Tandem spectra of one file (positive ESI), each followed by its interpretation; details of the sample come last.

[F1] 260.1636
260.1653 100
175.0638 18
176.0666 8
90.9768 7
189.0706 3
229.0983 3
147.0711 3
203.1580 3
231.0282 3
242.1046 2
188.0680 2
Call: Best ion formula, uncertain: C16H22NO2+. RT 555 s.

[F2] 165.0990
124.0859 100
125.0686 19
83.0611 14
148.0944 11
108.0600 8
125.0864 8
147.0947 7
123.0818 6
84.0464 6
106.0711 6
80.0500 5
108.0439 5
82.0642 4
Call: Low-mass fragments fit 124.0859 C6H10N3+, 83.0611 C4H7N2+. No confident formula. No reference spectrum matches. RT 603 s.

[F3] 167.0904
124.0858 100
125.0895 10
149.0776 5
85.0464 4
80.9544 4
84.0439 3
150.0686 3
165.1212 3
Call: Best ion formula, uncertain: C9H12NO2+. What was isolated is the M+1 isotope of that ion. RT 580 s.

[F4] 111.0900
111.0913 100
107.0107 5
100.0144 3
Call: Best ion formula, uncertain: C6H11N2+. RT 592 s.

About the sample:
Sample origin: Homo sapiens
MS platform: maXis
Study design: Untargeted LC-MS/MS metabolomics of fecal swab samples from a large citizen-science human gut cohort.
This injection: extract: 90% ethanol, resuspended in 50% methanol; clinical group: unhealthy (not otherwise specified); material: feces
Title: AmericanGut3K dataset
Keywords: Fecal
